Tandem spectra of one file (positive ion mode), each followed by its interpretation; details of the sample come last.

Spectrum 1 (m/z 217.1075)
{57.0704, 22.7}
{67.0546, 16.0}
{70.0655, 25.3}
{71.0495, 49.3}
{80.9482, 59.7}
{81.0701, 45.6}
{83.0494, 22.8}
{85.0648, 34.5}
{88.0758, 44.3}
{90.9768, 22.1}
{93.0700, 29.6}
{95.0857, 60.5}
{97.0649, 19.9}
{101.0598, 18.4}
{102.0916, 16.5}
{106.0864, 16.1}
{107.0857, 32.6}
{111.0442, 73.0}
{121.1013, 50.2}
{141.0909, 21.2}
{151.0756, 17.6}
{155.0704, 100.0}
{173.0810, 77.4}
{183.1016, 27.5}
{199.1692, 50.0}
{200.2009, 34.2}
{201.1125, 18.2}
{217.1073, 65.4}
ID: Losses from the precursor: C5H8O4 to 85.0648, C6H10O4 to 71.0495. Low-mass fragments fit 173.0810 C8H13O4+, 155.0704 C8H11O3+, 111.0442 C6H7O2+, 95.0857 C7H11+, 88.0758 C4H10NO+, 85.0648 C5H9O+, 81.0701 C6H9+, 71.0495 C4H7O+. No confident formula. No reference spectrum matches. RT = 174 s

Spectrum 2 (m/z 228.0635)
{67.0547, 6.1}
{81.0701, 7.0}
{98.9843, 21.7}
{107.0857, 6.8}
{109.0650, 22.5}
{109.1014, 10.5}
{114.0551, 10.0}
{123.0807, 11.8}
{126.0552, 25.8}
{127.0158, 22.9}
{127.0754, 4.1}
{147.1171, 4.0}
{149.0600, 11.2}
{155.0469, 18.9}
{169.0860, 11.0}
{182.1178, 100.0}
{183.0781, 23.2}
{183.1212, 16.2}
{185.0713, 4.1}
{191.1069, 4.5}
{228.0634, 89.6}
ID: Composition C11H11NNaO3+; not identified further. Another ion of the same compound would help confirm this. RT = 175 s

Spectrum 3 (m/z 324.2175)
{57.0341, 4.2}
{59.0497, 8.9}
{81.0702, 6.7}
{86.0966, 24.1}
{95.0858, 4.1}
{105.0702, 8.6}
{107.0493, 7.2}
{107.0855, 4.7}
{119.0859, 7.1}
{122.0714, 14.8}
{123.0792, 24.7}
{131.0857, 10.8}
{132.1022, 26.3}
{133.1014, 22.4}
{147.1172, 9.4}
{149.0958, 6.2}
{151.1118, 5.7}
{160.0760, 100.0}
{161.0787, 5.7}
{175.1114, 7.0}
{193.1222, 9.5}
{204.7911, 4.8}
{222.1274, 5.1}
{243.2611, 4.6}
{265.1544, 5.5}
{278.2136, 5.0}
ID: Likely JA-L-Ile, CCC=CCC1C(=O)CCC1CC(=O)NC(C(=O)O)C(C)CC or a close isomer (C18H29NO4, [M+H]+). Likely class: Carboxylic acids and derivatives. RT = 176 s.
Possible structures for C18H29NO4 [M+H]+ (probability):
JA-L-Ile, CCC=CCC1C(=O)CCC1CC(=O)NC(C(=O)O)C(C)CC 0.42
CCC=CCC1C(=O)CCC1CC(=O)NC(CC(C)C)C(=O)O 0.19
not listed 0.39

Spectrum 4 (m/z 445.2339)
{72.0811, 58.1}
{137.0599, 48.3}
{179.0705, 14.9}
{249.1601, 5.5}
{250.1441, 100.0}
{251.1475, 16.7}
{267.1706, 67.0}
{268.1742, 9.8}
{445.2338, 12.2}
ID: [M+H]+ of C24H32N2O6; best candidate, uncertain: JBIR-94, COc1cc(CCC(=O)NCCCCNC(=O)CCc2ccc(O)c(OC)c2)ccc1O. Likely class: Phenols. RT = 177 s.
Possible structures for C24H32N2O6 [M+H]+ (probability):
JBIR-94, COc1cc(CCC(=O)NCCCCNC(=O)CCc2ccc(O)c(OC)c2)ccc1O 0.70
not listed 0.30

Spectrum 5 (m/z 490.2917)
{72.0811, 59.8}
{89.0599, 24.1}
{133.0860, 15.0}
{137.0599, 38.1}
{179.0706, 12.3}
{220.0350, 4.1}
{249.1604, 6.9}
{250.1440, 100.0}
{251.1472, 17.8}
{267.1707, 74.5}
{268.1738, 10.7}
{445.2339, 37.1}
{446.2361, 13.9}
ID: Losses from the precursor: C2H7N to 445.2339. Best ion formula, uncertain: C26H40N3O6+. RT = 178 s

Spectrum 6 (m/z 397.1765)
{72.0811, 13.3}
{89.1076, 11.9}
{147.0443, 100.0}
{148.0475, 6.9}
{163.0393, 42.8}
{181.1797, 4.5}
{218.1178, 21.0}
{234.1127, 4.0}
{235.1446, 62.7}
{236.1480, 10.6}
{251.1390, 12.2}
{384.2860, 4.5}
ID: [M+H]+ of C22H24N2O5, probably O=C(C=Cc1ccc(O)cc1)NCCCCNC(=O)C=Cc1ccc(O)c(O)c1. Likely class: Cinnamic acids and derivatives. RT = 179 s.
Possible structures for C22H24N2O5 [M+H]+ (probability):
O=C(C=Cc1ccc(O)cc1)NCCCCNC(=O)C=Cc1ccc(O)c(O)c1 0.75
not listed 0.25

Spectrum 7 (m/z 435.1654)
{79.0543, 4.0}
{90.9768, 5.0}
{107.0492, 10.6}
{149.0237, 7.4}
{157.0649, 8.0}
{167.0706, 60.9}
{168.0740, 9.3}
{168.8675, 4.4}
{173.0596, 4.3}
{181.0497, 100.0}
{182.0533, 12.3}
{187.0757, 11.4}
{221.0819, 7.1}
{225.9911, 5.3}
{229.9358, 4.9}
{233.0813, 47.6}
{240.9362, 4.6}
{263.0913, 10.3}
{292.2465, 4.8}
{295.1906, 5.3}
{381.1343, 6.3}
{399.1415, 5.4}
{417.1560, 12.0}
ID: [M+H]+ of C22H26O9; best candidate, uncertain: Ciwujiatone, COc1cc(C(=O)C2COC(c3cc(OC)c(O)c(OC)c3)C2CO)cc(OC)c1O. Likely class: Furanoid lignans. RT = 181 s.
Possible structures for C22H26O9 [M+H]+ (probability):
Ciwujiatone, COc1cc(C(=O)C2COC(c3cc(OC)c(O)c(OC)c3)C2CO)cc(OC)c1O 0.61
not listed 0.39

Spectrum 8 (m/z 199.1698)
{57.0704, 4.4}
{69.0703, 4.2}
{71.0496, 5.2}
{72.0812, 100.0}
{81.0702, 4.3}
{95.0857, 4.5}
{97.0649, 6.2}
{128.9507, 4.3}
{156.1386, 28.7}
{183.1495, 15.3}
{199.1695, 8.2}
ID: Ion C12H23O2+, likely [M+H]+ of C12H22O2; structure open. Much of the strong signal is not assigned to this ion. RT = 183 s

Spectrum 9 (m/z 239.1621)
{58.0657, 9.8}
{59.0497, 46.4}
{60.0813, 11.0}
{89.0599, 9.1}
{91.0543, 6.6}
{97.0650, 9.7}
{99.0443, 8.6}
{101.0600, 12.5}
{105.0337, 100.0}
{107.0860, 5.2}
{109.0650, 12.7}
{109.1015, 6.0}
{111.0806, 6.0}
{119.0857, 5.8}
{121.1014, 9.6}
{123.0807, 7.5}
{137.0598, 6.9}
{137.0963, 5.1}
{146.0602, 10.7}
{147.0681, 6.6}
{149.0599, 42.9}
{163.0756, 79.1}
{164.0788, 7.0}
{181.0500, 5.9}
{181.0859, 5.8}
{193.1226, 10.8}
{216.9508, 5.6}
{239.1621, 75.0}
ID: Composition C12H24NaO3+; not identified further. Another ion of the same compound would help confirm this. RT = 183 s

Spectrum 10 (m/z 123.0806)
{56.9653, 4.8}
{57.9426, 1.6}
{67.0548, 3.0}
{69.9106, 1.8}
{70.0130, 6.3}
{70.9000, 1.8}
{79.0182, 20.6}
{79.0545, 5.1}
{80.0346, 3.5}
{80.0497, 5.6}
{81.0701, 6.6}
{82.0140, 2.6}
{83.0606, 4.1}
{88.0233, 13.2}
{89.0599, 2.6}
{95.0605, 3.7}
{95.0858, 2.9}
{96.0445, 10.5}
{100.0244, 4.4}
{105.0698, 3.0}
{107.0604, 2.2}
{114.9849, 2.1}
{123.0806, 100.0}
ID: Losses from the precursor: H2O to 105.0698, CO to 95.0858, C2H2O to 81.0701. Ion C8H11O+, likely [M+H]+ of C8H10O; structure open. RT = 184 s

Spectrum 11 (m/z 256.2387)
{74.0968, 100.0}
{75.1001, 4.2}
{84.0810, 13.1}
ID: Low-mass fragments fit 84.0810 C5H10N+, 74.0968 C4H12N+. Ranked ion formulas (unconfirmed): C14H30N3O+ 0.75. If right, neutral C14H29N3O, [M+H]+. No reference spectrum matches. RT = 184 s

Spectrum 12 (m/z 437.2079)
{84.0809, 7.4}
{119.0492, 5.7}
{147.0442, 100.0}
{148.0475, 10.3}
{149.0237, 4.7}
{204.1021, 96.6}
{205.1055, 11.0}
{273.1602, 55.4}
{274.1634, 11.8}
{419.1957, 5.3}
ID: Ion C25H29N2O5+, likely [M+H]+ of C25H28N2O5; structure open. RT = 188 s

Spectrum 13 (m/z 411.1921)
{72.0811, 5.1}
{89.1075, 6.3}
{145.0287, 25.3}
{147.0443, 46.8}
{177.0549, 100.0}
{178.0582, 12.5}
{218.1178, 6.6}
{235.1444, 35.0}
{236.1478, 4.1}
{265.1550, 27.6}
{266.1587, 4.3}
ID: [M+H]+ of C23H26N2O5, probably COc1cc(C=CC(=O)NCCCCNC(=O)C=Cc2ccc(O)cc2)ccc1O. Likely class: Cinnamic acids and derivatives. RT = 188 s.
Possible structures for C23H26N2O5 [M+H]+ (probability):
COc1cc(C=CC(=O)NCCCCNC(=O)C=Cc2ccc(O)cc2)ccc1O 0.72
Coumaroyl feruloylputrescine, COc1cc(C=CC(=O)N(CCCCN)C(=O)C=Cc2ccc(O)cc2)ccc1O 0.04
not listed 0.24

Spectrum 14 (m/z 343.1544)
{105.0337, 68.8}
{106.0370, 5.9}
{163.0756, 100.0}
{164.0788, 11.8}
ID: [M+H]+ of C20H22O5; best candidate, uncertain: Di(propylene glycol) dibenzoate, CC(COCC(C)OC(=O)c1ccccc1)OC(=O)c1ccccc1. Likely class: Benzene and substituted derivatives. RT = 190 s.
Possible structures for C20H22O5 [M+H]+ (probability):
Di(propylene glycol) dibenzoate, CC(COCC(C)OC(=O)c1ccccc1)OC(=O)c1ccccc1 0.60
2-(2-benzoyloxypropoxy)propyl benzoate, CC(COC(=O)c1ccccc1)OCC(C)OC(=O)c1ccccc1 0.11
3-(3-benzoyloxypropoxy)propyl benzoate, O=C(OCCCOCCCOC(=O)c1ccccc1)c1ccccc1 0.10
2-(1-benzoyloxypropan-2-yloxy)propyl benzoate, CC(COC(=O)c1ccccc1)OC(C)COC(=O)c1ccccc1 0.09
not listed 0.10

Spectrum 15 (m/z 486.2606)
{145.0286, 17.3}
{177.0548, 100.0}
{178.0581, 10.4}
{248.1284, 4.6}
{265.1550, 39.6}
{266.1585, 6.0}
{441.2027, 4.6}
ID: Best ion formula, uncertain: C26H36N3O6+. Another ion of the same compound would help confirm this. RT = 190 s

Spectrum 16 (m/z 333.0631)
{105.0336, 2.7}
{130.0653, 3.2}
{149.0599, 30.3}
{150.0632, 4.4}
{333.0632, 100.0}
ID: [M+Na]+ of C12H14N4O4S, probably Sulfadimethoxine, COc1cc(NS(=O)(=O)c2ccc(N)cc2)nc(OC)n1. Likely class: Benzene and substituted derivatives. Another ion of the same compound would help confirm this. RT = 194 s

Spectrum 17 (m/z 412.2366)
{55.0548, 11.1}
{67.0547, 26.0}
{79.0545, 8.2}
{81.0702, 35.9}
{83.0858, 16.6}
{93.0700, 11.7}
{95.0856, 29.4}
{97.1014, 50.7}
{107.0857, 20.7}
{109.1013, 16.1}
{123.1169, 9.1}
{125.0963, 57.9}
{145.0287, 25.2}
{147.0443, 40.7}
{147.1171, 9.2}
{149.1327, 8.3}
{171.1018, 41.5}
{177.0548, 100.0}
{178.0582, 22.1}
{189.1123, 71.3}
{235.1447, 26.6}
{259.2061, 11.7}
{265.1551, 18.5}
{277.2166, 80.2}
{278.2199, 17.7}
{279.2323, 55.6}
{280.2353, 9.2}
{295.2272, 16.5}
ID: Best ion formula, uncertain: C18H38NO7S+. This scan alone may not settle the call. RT = 195 s

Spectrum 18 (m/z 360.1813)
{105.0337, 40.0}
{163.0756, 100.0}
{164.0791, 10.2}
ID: [M+NH4]+ of C20H22O5; best candidate, uncertain: Di(propylene glycol) dibenzoate, CC(COCC(C)OC(=O)c1ccccc1)OC(=O)c1ccccc1. Likely class: Benzene and substituted derivatives. RT = 196 s.
Possible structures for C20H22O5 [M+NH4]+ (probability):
Di(propylene glycol) dibenzoate, CC(COCC(C)OC(=O)c1ccccc1)OC(=O)c1ccccc1 0.63
2-(2-benzoyloxypropoxy)propyl benzoate, CC(COC(=O)c1ccccc1)OCC(C)OC(=O)c1ccccc1 0.14
2-(1-benzoyloxypropan-2-yloxy)propyl benzoate, CC(COC(=O)c1ccccc1)OC(C)COC(=O)c1ccccc1 0.06
3-(3-benzoyloxypropoxy)propyl benzoate, O=C(OCCCOCCCOC(=O)c1ccccc1)c1ccccc1 0.04
not listed 0.13

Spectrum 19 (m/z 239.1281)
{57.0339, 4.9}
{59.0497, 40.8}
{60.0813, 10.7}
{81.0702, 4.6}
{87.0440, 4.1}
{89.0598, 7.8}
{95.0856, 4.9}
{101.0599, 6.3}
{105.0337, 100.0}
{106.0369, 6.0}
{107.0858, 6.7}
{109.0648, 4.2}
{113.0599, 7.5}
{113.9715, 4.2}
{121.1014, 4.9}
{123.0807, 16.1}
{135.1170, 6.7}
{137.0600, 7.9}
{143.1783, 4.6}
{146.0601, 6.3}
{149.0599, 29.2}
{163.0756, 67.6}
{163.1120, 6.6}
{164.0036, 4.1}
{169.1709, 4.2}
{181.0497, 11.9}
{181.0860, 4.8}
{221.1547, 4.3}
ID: Best ion formula, uncertain: C13H19O4+. RT = 197 s

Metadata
Species: Mus musculus
Acquired on: Q Exactive
Material: feces
Method: C18 positive mode DDA Q Exactive
Study: Maternal Infant Mouse Antibiotics
